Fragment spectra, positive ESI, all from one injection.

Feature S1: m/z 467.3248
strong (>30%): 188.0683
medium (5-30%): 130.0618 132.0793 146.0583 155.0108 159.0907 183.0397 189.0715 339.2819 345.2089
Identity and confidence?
Ion formula C29H43N2O3+; adduct and structure open. This scan alone may not settle the call. Much of the strong signal is not assigned to this ion. Observed at 8.0 min.

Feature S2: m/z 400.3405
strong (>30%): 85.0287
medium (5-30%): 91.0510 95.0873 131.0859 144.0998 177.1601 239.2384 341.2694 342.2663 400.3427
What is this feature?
Mass differences fit C3H9N to 341.2694. Ion formula C23H46NO4+; adduct and structure open. This scan alone may not settle the call. Observed at 8.1 min.

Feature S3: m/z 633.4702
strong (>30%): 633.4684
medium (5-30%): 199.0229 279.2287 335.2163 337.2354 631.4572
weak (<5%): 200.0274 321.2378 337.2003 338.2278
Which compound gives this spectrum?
Not annotated. Observed at 8.1 min.

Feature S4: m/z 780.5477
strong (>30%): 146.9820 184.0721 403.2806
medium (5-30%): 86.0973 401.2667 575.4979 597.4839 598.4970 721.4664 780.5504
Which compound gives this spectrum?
Fragments: 575.4979 C37H67O4+, 403.2806 C25H39O4+, 184.0721 C5H15NO4P+, 86.0973 C5H12N+. C44H79NO8P+; most likely C44H78NO8P as [M+H]+. No structure assigned. Likely class: Glycerophospholipids. Observed at 8.1 min.

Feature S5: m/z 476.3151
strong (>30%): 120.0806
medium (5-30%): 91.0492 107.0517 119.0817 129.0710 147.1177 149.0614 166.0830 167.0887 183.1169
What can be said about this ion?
Probably FA 22:6 amide of phenylalanine, C31H41NO3, as [M+H]+. This scan alone may not settle the call. Observed at 8.2 min.

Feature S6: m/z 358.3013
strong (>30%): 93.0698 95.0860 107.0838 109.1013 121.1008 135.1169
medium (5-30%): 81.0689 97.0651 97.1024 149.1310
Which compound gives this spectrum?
Fragments with one fitting formula: 135.1169 C10H15+, 121.1008 C9H13+, 109.1013 C8H13+, 97.0651 C6H9O+, 95.0860 C7H11+, 93.0698 C7H9+. Observed at 8.2 min.

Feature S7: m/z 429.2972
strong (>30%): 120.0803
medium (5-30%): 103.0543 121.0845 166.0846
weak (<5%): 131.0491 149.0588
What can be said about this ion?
Fragments with one fitting formula: 120.0803 C8H10N+, 103.0543 C8H7+. Often a marker: 120.0803 (phenylalanine immonium); isomers are possible. Observed at 8.2 min.

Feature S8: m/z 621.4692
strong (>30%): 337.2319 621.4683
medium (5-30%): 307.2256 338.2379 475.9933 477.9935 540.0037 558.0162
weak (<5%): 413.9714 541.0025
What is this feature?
Tentative composition C35H66NaO7+. Observed at 8.4 min.

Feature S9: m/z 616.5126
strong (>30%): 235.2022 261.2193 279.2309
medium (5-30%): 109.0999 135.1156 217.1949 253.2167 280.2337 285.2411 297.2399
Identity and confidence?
Tentative composition C35H70NO7+. Observed at 8.4 min.

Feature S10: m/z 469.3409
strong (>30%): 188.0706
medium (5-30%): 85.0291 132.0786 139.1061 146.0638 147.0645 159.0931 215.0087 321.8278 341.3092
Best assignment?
Probably FA 18:1 amide of tryptophan, C29H44N2O3, as [M+H]+. Observed at 8.5 min.

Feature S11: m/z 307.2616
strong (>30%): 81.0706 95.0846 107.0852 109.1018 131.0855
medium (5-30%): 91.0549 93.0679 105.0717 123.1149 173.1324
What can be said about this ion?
Ion formula C20H35O2+; adduct and structure open. This scan alone may not settle the call. Observed at 8.5 min.

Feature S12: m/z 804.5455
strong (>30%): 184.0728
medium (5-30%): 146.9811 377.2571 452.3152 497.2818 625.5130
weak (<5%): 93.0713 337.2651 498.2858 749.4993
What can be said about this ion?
Probably PC 38:7, C46H78NO8P, as [M+H]+. This scan alone may not settle the call. Observed at 8.7 min.

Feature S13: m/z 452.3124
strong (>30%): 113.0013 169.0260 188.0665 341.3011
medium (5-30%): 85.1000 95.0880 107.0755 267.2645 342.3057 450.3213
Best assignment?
Fragments with one fitting formula: 85.1000 C6H13+. Observed at 8.7 min.

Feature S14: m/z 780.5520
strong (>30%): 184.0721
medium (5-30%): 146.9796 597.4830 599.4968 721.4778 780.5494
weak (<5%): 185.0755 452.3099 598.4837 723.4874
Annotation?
Tentative composition C42H80NNaO8P+. Likely class: Glycerophospholipids. Observed at 8.7 min.

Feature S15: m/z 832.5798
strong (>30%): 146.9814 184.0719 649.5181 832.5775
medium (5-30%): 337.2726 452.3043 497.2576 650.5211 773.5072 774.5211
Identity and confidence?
Mass differences fit C3H9N to 773.5072. Probably PC 40:7, C48H82NO8P, as [M+H]+. Observed at 8.7 min.

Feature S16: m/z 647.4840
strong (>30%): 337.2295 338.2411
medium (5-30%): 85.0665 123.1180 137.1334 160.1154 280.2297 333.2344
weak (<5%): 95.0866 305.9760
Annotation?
Tentative composition C37H68NaO7+. This ion alone may not settle the call. Much of the strong signal is not assigned to this ion. Observed at 8.7 min.

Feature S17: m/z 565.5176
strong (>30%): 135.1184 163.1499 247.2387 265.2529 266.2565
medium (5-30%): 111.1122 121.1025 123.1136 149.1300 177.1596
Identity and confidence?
Tentative composition C36H69O4+. This scan alone may not settle the call. Much of the strong signal is not assigned to this ion. Observed at 8.8 min.

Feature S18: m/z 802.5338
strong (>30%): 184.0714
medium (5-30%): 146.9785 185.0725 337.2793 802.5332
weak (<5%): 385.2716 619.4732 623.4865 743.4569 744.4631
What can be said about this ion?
Tentative composition C46H77NO8P+. Likely class: Glycerophospholipids. Observed at 8.8 min.

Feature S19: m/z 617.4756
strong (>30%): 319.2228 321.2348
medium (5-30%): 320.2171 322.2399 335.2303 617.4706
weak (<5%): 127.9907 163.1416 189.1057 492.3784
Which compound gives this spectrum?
C36H66NaO6+; most likely C36H66O6 as [M+Na]+. No structure assigned. This scan alone may not settle the call. Observed at 8.9 min.

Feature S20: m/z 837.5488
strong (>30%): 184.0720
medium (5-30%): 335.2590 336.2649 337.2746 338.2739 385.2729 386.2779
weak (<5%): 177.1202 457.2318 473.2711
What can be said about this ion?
Tentative composition C46H79NO10P+. What was isolated is the M+1 isotope of that ion. Observed at 9.1 min.

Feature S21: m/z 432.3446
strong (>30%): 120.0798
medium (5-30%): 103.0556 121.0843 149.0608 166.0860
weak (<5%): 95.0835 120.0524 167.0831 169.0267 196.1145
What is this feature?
C27H46NO3+; most likely C27H45NO3 as [M+H]+. No structure assigned. This scan alone may not settle the call. Observed at 9.2 min.
Structure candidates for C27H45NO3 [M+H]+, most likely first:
N-Stearoyl phenylalanine, CCCCCCCCCCCCCCCCCC(=O)NC(Cc1ccccc1)C(=O)O: 0.30
not listed: 0.70

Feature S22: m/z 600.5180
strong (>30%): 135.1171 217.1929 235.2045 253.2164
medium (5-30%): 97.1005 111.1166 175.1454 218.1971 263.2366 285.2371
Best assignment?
C35H70NO6+; most likely C35H66O6 as [M+NH4]+. No structure assigned. This scan alone may not settle the call. Observed at 9.4 min.

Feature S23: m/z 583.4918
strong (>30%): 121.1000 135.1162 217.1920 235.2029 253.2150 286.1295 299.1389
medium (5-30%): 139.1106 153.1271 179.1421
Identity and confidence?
Tentative composition C35H67O6+. This ion alone may not settle the call. Much of the strong signal is not assigned to this ion. Observed at 9.4 min.

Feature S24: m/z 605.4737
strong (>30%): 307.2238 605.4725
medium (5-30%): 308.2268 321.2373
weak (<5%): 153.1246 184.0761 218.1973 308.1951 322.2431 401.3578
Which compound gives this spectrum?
C35H66NaO6+; most likely C35H66O6 as [M+Na]+. No structure assigned. This ion alone may not settle the call. Observed at 9.4 min.

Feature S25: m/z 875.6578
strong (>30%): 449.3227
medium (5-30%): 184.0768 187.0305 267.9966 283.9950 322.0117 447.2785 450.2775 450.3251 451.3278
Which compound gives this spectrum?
Tentative composition C50H92NaO10+. This ion alone may not settle the call. Observed at 9.4 min.

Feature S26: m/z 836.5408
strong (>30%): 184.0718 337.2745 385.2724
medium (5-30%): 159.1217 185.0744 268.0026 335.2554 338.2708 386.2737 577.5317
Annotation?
Main product ions: 337.2745 C21H37O3+, 335.2554 C21H35O3+, 184.0718 C5H15NO4P+. C46H79NO10P+; most likely C46H78NO10P as [M+H]+. No structure assigned. Likely class: Glycerophospholipids. Observed at 9.5 min.

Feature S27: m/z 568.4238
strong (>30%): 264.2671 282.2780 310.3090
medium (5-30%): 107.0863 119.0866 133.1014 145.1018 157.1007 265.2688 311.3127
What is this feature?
Fragments with one fitting formula: 157.1007 C12H13+, 145.1018 C11H13+, 133.1014 C10H13+, 107.0863 C8H11+. Observed at 9.8 min.

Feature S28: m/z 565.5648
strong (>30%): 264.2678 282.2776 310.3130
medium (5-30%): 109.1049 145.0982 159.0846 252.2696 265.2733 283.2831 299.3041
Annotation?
Peaks explained: 299.3041 C18H39N2O+, 282.2776 C18H36NO+, 264.2678 C18H34N+, 252.2696 C17H34N+. Tentatively N-[2-(hexadecanoylamino)ethyl]octadecanamide, CCCCCCCCCCCCCCCCCC(=O)NCCNC(=O)CCCCCCCCCCCCCCC or a related isomer (C36H72N2O2, [M+H]+). Observed at 9.8 min.
Structure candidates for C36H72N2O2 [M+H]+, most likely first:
N-[2-(hexadecanoylamino)ethyl]octadecanamide, CCCCCCCCCCCCCCCCCC(=O)NCCNC(=O)CCCCCCCCCCCCCCC: 0.61
not listed: 0.39

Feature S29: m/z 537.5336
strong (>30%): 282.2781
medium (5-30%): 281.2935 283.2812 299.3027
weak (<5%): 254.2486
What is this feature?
Fragment formulas: 282.2781 C18H36NO+, 281.2935 C18H37N2+. Tentatively N-[2-(hexadecanoylamino)ethyl]hexadecanamide, CCCCCCCCCCCCCCCC(=O)NCCNC(=O)CCCCCCCCCCCCCCC or a related isomer (C34H68N2O2, [M+H]+). Likely class: Fatty Acyls. Observed at 10.2 min.
Structure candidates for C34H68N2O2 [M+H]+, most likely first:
N-[2-(hexadecanoylamino)ethyl]hexadecanamide, CCCCCCCCCCCCCCCC(=O)NCCNC(=O)CCCCCCCCCCCCCCC: 0.67
not listed: 0.33

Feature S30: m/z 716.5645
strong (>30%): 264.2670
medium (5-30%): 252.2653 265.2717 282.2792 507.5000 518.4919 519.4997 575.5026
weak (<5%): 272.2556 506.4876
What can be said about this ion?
Tentatively the lipid HexCer 34:1;O3 (C40H77NO9, [M+H]+). Observed at 10.3 min.

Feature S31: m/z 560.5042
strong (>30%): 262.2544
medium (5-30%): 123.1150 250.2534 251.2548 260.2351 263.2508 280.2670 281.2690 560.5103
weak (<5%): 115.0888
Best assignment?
Tentative composition C36H66NO3+. This scan alone may not settle the call. Observed at 10.4 min.

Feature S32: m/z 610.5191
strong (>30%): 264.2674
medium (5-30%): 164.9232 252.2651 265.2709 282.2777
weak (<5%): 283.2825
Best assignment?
Tentatively the lipid Cer 40:7;O2 (C40H67NO3, [M+H]+). This scan alone may not settle the call. Observed at 10.6 min.

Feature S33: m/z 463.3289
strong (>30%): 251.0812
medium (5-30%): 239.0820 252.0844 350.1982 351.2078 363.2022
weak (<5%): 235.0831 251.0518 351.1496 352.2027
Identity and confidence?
Tentatively 1,4-bis(octylamino)anthracene-9,10-dione, CCCCCCCCNc1ccc(NCCCCCCCC)c2c1C(=O)c1ccccc1C2=O or a related isomer (C30H42N2O2, [M+H]+). Likely class: Anthracenes. Observed at 10.7 min.
Structure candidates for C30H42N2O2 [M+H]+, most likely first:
1,4-bis(2-ethylhexylamino)anthracene-9,10-dione, CCCCC(CC)CNc1ccc(NCC(CC)CCCC)c2c1C(=O)c1ccccc1C2=O: 0.30
1,4-bis(octylamino)anthracene-9,10-dione, CCCCCCCCNc1ccc(NCCCCCCCC)c2c1C(=O)c1ccccc1C2=O: 0.15
not listed: 0.55

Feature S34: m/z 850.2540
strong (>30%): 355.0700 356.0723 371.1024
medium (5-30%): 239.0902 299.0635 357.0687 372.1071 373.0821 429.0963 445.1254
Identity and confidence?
Reads as siloxane background ion. Observed at 10.7 min.

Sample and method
Species: Mus musculus
MS platform: maXis
Study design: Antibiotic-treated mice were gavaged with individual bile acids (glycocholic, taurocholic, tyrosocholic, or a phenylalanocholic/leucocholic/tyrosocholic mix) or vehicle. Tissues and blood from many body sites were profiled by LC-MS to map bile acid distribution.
Sample: treatment: gavage of phenylalanocholic, leucocholic and tyrosocholic acid mix; extract: methanol-water (7:3); health: healthy; material: jejunum; background: antibiotic treated (ampicillin, vancomycin, neomycin, metronidazole); method: C18 reverse phase, ESI positive, maXis Impact HD
Project: Antibiotic Mice All Tissue
Keywords: Antibiotics, Bile Acids, Mice tissue
